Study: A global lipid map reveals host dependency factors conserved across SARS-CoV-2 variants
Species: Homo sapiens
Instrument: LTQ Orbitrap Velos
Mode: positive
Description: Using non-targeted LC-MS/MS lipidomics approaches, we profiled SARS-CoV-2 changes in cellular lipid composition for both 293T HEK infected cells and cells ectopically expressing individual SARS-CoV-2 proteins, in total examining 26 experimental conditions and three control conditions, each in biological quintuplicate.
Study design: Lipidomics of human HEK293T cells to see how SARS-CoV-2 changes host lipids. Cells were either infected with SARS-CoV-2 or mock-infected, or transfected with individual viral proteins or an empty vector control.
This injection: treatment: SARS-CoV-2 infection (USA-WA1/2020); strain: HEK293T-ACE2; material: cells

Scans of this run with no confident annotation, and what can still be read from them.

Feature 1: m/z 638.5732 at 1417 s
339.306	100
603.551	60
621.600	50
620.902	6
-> Ion formula probably C39H76NO5+. Some main peaks are unassigned, so the spectrum may be mixed.

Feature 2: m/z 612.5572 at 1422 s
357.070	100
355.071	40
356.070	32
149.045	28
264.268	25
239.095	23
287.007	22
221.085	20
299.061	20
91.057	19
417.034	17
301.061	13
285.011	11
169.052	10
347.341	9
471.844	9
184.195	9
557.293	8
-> Composition C37H74NO5+; not identified further.

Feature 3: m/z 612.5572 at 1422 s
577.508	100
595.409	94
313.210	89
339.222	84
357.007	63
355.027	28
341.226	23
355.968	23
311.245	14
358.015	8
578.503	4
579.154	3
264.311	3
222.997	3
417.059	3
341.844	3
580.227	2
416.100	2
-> Ion formula probably C37H74NO5+. This scan alone may not settle the call. Some main peaks are unassigned, so the spectrum may be mixed.
